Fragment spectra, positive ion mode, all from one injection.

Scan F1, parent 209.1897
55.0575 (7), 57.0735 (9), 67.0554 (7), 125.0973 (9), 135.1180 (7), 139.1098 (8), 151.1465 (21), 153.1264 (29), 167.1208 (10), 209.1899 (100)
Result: Ion formula C14H25O+; adduct and structure open. RT = 0.9 min

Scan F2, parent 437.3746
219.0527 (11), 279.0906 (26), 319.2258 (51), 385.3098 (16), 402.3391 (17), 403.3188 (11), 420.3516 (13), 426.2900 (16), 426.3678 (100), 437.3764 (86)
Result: Tentative composition C26H49N2O3+. This scan alone may not settle the call. Some main peaks are unassigned, so the spectrum may be mixed. RT = 0.9 min

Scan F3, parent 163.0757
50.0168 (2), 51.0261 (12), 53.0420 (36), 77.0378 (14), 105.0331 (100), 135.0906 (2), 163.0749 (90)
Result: Tentative composition C10H11O2+. May be an in-source fragment. RT = 0.9 min.
Fragment ions: 163.0749 precursor; 105.0331 C7H5O+ (C3H6O lost); 77.0378 C6H5+ (C4H6O2 lost)

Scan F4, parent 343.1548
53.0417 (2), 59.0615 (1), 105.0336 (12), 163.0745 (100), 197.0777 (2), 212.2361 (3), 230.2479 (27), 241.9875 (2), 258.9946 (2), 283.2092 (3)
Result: Ion C20H23O5+, likely [M+H]+ of C20H22O5; structure open. Likely class: Benzene and substituted derivatives. RT = 1.0 min.
Fragment ions: 163.0745 C10H11O2+; 105.0336 C7H5O+
Possible structures for C20H22O5 [M+H]+ (probability): Di(propylene glycol) dibenzoate, CC(COCC(C)OC(=O)c1ccccc1)OC(=O)c1ccccc1 26%; 3-(3-benzoyloxypropoxy)propyl benzoate, O=C(OCCCOCCCOC(=O)c1ccccc1)c1ccccc1 9%; 2-(2-benzoyloxypropoxy)propyl benzoate, CC(COC(=O)c1ccccc1)OCC(C)OC(=O)c1ccccc1 9%; 2-(1-benzoyloxypropan-2-yloxy)propyl benzoate, CC(COC(=O)c1ccccc1)OC(C)COC(=O)c1ccccc1 4%; other 52%

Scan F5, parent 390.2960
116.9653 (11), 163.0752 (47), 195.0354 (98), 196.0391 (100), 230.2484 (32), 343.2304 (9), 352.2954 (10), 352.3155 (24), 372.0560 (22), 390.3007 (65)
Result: Ion formula C22H41NNaO3+; adduct and structure open. Another ion of the same compound would help confirm this. RT = 1.0 min

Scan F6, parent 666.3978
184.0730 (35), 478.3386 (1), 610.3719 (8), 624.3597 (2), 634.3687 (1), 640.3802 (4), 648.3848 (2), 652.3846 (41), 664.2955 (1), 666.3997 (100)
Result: Probably PC 24:2;O3, C32H60NO11P, as [M+H]+. RT = 1.0 min.
Fragment ions: 666.3997 precursor; 652.3846 C31H59NO11P+ (CH2 lost); 648.3848 C32H59NO10P+ (H2O lost); 640.3802 C30H59NO11P+ (C2H2 lost); 610.3719 C29H57NO10P+ (C3H4O lost)

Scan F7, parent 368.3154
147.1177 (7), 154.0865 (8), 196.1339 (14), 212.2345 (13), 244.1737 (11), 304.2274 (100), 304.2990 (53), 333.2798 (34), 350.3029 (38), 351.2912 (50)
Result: Ion formula C22H42NO3+; adduct and structure open. RT = 1.0 min

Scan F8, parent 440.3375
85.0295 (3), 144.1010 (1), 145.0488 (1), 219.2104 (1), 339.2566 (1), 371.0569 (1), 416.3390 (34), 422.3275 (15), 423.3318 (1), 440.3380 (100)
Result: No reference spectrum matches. Ranked ion formulas (unconfirmed): C25H46NO5+ (score 0.75, explains 68%). Top candidate: [M+H]+ of C25H45NO5. Precursor loses H2O to 422.3275. RT = 1.0 min

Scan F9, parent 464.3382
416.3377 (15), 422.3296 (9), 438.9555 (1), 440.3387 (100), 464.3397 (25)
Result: Tentative composition C27H46NO5+. This scan alone may not settle the call. RT = 1.0 min

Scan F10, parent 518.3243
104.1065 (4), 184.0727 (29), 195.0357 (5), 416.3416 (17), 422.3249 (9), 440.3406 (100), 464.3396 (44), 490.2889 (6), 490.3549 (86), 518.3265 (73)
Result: Tentative composition C26H49NO7P+. This scan alone may not settle the call. RT = 1.1 min

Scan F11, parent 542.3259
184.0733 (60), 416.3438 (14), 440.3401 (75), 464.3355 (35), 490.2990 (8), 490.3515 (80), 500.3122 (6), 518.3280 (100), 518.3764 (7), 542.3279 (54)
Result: Tentative composition C28H49NO7P+. This scan alone may not settle the call. RT = 1.1 min

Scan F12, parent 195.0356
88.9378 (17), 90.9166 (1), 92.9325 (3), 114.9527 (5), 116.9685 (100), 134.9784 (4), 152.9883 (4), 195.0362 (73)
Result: Likely inorganic or metal-containing ion. RT = 1.1 min

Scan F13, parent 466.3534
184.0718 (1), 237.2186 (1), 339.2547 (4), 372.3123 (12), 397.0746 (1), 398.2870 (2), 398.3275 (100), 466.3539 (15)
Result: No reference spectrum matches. Ranked ion formulas (unconfirmed): C27H48NO5+ (score 0.47, explains 77%). RT = 1.1 min

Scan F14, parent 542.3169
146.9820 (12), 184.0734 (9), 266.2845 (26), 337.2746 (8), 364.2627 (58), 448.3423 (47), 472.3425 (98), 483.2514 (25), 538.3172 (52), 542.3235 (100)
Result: Tentative composition C26H50NNaO7P+. This scan alone may not settle the call. RT = 1.3 min

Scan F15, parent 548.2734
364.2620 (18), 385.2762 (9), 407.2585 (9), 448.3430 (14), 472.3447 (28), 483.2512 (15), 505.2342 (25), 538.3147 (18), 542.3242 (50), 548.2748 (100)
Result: Ion formula C27H44NNaO7P+; adduct and structure open. Another ion of the same compound would help confirm this. RT = 1.3 min

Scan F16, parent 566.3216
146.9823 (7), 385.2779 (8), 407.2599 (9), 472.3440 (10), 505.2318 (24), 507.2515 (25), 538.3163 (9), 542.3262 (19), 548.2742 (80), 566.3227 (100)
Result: Ion formula C28H50NNaO7P+; adduct and structure open. This scan alone may not settle the call. RT = 1.3 min

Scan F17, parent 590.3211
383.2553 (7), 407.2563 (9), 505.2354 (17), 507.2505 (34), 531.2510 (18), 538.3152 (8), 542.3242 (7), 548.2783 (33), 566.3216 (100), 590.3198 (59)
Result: Tentative composition C30H50NNaO7P+. RT = 1.3 min

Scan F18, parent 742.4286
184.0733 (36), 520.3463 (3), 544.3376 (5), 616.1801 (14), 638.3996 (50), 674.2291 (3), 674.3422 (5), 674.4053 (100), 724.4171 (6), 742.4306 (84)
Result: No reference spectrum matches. Ranked ion formulas (unconfirmed): C45H60NO8+ (score 0.54, explains 69%). Top candidate: [M+H]+ of C45H59NO8. Assuming C45H60NO8+: peaks explained: 724.4171 C45H58NO7+, 674.4053 C41H56NO7+. RT = 1.3 min

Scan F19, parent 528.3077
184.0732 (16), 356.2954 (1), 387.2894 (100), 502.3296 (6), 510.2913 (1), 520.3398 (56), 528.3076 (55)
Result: Tentative composition C27H47NO7P+. Likely class: Glycerophospholipids. RT = 1.4 min.
Fragment ions: 528.3076 precursor; 387.2894 C25H39O3+

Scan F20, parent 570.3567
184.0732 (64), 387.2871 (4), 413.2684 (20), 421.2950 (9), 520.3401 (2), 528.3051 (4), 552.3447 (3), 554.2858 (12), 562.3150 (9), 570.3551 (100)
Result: Tentative composition C30H53NO7P+. This scan alone may not settle the call. RT = 1.4 min.
Fragment ions: 570.3551 precursor; 552.3447 C30H51NO6P+ (H2O lost)

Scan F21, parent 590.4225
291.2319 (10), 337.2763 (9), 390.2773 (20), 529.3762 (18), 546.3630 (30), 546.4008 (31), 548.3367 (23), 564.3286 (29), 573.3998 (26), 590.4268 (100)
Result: Tentative composition C31H60NO9+. This scan alone may not settle the call. RT = 1.5 min

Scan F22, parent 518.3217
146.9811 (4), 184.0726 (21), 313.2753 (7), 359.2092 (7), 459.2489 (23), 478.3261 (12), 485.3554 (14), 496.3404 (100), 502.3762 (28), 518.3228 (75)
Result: Ion formula C24H50NNaO7P+; adduct and structure open. Some main peaks are unassigned, so the spectrum may be mixed. RT = 1.5 min

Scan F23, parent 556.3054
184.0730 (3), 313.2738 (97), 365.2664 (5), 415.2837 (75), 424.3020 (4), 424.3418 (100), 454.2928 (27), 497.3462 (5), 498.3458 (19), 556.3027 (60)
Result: Tentative composition C28H47NO8P+. RT = 1.6 min.
Fragment ions: 556.3027 precursor; 424.3418 C25H46NO4+; 415.2837 C26H39O4+; 313.2738 C19H37O3+

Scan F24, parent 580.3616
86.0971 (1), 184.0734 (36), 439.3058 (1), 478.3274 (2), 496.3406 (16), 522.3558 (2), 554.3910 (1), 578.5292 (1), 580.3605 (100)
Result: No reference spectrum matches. Ranked ion formulas (unconfirmed): C35H50NO6+ (score 0.57, explains 88%); C28H55NO9P+ (score 0.15, explains 88%). Assuming C35H50NO6+: main product ions: 522.3558 C33H48NO4+, 496.3406 C31H46NO4+. RT = 1.6 min

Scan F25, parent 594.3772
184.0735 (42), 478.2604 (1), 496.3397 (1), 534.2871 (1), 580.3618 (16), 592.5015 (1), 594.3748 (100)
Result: Tentatively the lipid PC 21:1;O (C29H56NO9P, [M+H]+). RT = 1.6 min.
Fragment ions: 594.3748 precursor; 580.3618 C28H55NO9P+ (CH2 lost)

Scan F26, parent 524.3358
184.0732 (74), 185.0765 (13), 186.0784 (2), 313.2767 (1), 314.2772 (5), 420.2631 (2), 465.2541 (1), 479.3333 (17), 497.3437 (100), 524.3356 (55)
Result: Tentative composition C25H51NO8P+. This scan alone may not settle the call. RT = 1.7 min

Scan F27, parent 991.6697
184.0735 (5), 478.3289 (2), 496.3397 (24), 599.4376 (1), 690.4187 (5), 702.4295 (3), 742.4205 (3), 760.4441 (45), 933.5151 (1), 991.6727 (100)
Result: Tentatively the lipid LPC 16:0 (C24H50NO7P, [2M+H]+). Another ion of the same compound would help confirm this. RT = 1.7 min

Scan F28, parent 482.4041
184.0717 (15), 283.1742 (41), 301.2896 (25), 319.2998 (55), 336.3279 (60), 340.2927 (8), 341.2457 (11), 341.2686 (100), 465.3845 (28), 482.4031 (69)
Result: Tentative composition C25H56NO7+. This scan alone may not settle the call. RT = 1.8 min

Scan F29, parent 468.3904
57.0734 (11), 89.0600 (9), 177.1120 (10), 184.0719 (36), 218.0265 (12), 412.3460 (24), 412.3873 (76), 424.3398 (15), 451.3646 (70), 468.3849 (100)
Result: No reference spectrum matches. No formula scored well. Precursor loses NH3 to 451.3646. Small ions: 89.0600 C4H9O2+. RT = 1.8 min

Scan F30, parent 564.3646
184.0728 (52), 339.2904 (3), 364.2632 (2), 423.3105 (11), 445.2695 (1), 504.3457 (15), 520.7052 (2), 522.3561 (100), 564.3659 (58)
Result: Ion C28H55NO8P+, likely [M+H]+ of C28H54NO8P; structure open. Likely class: Glycerophospholipids. RT = 1.8 min.
Fragment ions: 564.3659 precursor; 522.3561 C26H53NO7P+ (C2H2O lost); 504.3457 C26H51NO6P+ (C2H4O2 lost); 423.3105 C25H43O5+

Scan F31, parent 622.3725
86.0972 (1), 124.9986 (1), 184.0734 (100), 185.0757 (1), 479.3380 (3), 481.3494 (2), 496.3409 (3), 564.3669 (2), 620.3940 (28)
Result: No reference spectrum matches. Ranked ion formulas (unconfirmed): C37H52NO7+ (score 0.29, explains 70%). RT = 1.8 min

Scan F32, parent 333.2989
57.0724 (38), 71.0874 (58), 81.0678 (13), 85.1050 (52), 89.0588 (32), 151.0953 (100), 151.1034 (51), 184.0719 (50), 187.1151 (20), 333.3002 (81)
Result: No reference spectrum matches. No formula scored well. Small ions: 89.0588 C4H9O2+. RT = 1.9 min

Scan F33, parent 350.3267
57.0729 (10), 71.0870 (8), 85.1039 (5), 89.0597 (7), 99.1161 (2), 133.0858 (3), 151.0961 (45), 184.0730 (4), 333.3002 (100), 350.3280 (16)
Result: Tentatively 2-[2-(2-tridecoxyethoxy)ethoxy]ethanol, CCCCCCCCCCCCCOCCOCCOCCO or a related isomer (C19H40O4, [M+NH4]+). RT = 1.9 min.
Fragment ions: 350.3280 precursor; 333.3002 C19H41O4+ (NH3 lost); 151.0961 C6H15O4+
Possible structures for C19H40O4 [M+NH4]+ (probability): 2-[2-(2-tridecoxyethoxy)ethoxy]ethanol, CCCCCCCCCCCCCOCCOCCOCCO 35%; 2-[2-[2-(11-methyldodecoxy)ethoxy]ethoxy]ethanol, CC(C)CCCCCCCCCCOCCOCCOCCO 5%; other 60%

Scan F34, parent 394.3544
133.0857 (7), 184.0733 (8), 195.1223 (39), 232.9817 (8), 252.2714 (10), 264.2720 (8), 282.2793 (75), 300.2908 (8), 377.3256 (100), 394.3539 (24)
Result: Tentative composition C21H48NO5+. This scan alone may not settle the call. RT = 1.9 min.
Fragment ions: 394.3539 precursor; 377.3256 C21H45O5+ (NH3 lost); 300.2908 C18H38NO2+ (C3H10O3 lost); 282.2793 C18H36NO+; 195.1223 C8H19O5+

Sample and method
Source: Rattus norvegicus
Preparation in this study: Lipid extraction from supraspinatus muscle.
Time: 0 days after surgery
Material: supraspinatus muscle
Health: rotator cuff tear
Setting: left shoulder
Project: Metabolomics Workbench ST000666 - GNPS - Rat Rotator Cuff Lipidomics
Keywords: Metabolomics Workbench, ST000666, MS analysis
